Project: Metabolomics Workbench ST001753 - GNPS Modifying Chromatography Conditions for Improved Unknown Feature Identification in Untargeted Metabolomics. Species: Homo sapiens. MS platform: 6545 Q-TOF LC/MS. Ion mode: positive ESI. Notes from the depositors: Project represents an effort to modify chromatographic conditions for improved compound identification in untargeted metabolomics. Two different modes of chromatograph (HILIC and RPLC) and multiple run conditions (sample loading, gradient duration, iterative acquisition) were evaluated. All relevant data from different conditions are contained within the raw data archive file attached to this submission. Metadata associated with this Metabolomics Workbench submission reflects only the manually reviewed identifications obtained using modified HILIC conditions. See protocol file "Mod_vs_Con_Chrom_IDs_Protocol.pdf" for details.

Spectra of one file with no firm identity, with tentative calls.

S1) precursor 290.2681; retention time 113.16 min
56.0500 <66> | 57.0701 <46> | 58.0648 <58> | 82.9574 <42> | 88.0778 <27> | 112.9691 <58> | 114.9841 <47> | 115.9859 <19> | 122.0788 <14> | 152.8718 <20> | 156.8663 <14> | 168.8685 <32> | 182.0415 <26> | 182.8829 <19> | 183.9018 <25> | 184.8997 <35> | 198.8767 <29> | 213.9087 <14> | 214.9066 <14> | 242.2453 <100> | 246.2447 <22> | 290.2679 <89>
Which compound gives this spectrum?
By mass alone: 58.0648 C3H8N+, 57.0701 C4H9+, 56.0500 C3H6N+. No confident formula. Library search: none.

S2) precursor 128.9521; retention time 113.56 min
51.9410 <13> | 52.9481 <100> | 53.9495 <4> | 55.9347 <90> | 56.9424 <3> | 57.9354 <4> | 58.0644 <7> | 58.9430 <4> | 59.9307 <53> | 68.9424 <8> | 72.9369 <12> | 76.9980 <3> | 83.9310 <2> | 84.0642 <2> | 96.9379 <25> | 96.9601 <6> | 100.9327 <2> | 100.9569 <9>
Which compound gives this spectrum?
Reads as inorganic or metal-containing ion.

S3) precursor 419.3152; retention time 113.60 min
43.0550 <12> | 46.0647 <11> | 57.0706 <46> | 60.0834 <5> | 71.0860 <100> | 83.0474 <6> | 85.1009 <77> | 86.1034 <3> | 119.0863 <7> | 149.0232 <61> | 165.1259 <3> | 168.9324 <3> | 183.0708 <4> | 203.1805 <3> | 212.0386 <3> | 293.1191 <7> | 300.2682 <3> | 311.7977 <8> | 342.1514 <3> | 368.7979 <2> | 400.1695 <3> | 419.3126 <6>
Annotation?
Tentative composition C26H43O4+. This spectrum alone may not be enough to confirm it.
Assigned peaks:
  m/z 43.0550 C3H7+
  m/z 57.0706 C4H9+
  m/z 71.0860 C5H11+
  m/z 85.1009 C6H13+
  m/z 149.0232 C8H5O3+
  m/z 419.3126 C26H43O4+ (precursor)

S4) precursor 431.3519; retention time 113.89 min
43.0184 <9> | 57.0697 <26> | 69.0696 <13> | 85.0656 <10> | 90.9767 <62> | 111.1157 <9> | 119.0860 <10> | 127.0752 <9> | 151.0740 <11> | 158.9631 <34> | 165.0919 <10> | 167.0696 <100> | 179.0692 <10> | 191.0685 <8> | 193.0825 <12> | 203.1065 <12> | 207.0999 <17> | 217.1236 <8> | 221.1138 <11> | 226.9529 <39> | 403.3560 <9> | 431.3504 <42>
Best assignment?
Tentative composition C28H47O3+. This spectrum alone may not be enough to confirm it.

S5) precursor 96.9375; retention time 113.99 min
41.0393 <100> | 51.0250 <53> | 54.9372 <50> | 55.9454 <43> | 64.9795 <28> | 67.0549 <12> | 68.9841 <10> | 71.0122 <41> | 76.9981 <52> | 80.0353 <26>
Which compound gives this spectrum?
Reads as inorganic or metal-containing ion. A better scan would help confirm this.

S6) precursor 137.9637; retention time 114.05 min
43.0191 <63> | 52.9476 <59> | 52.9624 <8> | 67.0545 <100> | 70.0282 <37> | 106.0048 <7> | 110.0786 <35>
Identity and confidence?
No confident formula. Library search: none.

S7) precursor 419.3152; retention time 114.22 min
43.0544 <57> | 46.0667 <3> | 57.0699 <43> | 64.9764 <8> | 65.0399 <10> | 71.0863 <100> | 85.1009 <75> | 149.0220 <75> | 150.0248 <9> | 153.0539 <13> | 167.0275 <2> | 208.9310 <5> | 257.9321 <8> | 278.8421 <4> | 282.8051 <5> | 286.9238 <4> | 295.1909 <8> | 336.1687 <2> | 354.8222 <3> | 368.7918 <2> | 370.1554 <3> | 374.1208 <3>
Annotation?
Tentative composition C26H43O4+. This spectrum alone may not be enough to confirm it.
Assigned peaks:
  m/z 43.0544 C3H7+
  m/z 57.0699 C4H9+
  m/z 71.0863 C5H11+
  m/z 85.1009 C6H13+
  m/z 149.0220 C8H5O3+
  m/z 153.0539 C8H9O3+
  m/z 295.1909 C17H27O4+

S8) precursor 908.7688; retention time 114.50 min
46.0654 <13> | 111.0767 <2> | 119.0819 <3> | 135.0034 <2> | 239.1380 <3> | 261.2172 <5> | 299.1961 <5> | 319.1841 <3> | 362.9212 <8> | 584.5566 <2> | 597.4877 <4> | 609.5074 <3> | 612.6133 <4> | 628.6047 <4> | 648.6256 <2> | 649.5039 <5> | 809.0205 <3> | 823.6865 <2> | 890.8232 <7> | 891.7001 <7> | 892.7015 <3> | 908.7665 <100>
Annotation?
Composition C58H102NO6+; not identified further.

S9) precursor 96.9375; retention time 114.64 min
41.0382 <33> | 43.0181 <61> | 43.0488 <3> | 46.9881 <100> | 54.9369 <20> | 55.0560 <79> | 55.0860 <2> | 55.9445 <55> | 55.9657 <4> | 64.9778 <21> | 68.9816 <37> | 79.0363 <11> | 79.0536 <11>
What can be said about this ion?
Reads as inorganic or metal-containing ion. A better scan would help confirm this.

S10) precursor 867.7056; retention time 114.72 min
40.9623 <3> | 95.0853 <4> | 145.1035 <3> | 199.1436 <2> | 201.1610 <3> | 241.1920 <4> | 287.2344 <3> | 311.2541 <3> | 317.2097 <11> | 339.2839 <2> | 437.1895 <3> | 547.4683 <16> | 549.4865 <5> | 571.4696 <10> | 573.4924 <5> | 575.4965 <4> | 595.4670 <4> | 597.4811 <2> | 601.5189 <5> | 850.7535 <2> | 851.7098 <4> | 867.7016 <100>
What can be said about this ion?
Tentative composition C53H96NaO7+. This spectrum alone may not be enough to confirm it.
Assigned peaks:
  m/z 95.0853 C7H11+
  m/z 287.2344 C18H32NaO+
  m/z 311.2541 C17H36NaO3+
  m/z 317.2097 C20H29O3+
  m/z 547.4683 C33H64NaO4+
  m/z 549.4865 C35H65O4+
  m/z 595.4670 C37H64NaO4+
  m/z 601.5189 C39H69O4+
  m/z 867.7016 C53H96NaO7+ (precursor)

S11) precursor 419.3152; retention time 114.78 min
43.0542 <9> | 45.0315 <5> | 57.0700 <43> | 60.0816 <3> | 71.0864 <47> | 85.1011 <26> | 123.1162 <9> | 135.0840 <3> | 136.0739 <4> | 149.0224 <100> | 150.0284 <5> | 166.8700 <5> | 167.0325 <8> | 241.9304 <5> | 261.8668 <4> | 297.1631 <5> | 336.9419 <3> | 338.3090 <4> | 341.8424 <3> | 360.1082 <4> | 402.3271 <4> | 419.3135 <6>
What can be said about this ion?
Tentative composition C26H43O4+. This spectrum alone may not be enough to confirm it.
Assigned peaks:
  m/z 43.0542 C3H7+
  m/z 57.0700 C4H9+
  m/z 71.0864 C5H11+
  m/z 85.1011 C6H13+
  m/z 123.1162 C9H15+
  m/z 149.0224 C8H5O3+
  m/z 419.3135 C26H43O4+ (precursor)

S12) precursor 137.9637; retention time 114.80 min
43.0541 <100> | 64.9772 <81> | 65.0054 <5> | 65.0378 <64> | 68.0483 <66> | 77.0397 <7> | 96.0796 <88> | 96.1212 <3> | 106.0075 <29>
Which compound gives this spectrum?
No confident formula. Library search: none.

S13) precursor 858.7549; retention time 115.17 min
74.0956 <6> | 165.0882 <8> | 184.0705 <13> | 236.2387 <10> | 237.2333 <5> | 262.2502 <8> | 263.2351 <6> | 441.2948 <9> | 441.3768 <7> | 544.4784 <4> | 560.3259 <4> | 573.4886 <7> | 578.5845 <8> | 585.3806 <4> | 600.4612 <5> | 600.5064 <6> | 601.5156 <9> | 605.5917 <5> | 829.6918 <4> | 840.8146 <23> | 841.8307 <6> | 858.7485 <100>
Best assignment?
By mass alone: 74.0956 C4H12N+. No confident formula. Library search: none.

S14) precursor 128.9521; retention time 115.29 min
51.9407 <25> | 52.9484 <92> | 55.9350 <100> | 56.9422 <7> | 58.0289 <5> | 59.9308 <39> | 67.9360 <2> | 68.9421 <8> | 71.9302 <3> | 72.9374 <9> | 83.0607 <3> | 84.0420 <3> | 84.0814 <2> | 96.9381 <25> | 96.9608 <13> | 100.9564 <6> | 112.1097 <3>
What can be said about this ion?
Reads as inorganic or metal-containing ion.

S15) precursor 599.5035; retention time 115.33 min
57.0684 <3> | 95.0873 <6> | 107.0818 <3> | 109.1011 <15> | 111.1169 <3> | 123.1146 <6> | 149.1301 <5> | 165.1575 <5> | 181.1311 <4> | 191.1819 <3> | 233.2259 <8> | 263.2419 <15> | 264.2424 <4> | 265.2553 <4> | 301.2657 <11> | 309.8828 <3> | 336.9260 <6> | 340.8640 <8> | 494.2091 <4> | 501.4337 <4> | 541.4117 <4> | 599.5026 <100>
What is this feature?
By mass alone: 111.1169 C8H15+, 109.1011 C8H13+, 107.0818 C3H11N2O2+. No confident formula. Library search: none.

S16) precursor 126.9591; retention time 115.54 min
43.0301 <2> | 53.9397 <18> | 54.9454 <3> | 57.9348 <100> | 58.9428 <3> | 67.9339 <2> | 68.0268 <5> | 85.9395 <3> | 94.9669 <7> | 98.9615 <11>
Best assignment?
Reads as inorganic or metal-containing ion.

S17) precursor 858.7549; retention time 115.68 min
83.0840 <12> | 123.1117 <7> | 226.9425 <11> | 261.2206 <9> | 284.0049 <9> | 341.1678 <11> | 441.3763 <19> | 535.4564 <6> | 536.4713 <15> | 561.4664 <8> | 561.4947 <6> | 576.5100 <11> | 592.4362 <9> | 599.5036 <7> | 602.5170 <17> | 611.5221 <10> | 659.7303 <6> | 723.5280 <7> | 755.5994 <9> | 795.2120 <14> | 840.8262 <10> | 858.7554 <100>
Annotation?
Tentative composition C54H100NO6+.

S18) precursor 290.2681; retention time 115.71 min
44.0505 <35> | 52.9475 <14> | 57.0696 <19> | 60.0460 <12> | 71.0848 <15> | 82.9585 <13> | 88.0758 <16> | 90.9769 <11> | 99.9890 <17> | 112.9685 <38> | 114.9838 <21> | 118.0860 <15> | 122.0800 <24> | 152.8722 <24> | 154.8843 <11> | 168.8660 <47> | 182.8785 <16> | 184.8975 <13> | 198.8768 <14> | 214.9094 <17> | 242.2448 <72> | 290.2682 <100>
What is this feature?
By mass alone: 118.0860 C5H12NO2+, 88.0758 C4H10NO+, 71.0848 C5H11+, 57.0696 C4H9+. No confident formula. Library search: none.

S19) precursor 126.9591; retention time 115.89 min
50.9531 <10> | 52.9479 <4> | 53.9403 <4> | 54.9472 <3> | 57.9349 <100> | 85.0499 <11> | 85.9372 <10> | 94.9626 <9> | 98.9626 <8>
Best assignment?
Reads as inorganic or metal-containing ion.

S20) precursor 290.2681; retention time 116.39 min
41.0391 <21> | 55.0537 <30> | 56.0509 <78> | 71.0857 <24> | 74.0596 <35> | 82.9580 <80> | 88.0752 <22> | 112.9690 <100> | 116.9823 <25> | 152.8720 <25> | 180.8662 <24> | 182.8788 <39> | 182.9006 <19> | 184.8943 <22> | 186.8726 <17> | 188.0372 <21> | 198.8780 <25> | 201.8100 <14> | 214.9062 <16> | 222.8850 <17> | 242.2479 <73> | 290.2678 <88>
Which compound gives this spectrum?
Tentative composition C16H36NO3+. A better scan would help confirm this. Some main peaks are unassigned, so the spectrum may be mixed.

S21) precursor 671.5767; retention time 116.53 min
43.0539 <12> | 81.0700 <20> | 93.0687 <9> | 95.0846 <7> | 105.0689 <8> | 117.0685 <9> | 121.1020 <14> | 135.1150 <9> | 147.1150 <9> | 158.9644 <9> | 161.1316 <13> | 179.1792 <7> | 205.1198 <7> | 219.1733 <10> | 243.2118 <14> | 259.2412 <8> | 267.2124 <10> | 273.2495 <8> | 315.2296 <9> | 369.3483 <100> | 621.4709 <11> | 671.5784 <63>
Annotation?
Tentative composition C47H75O2+.

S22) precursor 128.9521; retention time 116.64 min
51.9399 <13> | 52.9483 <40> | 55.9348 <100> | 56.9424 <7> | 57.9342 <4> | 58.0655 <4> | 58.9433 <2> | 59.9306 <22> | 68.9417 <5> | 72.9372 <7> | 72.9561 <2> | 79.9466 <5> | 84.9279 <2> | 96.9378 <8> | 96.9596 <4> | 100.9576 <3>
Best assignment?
Reads as inorganic or metal-containing ion.
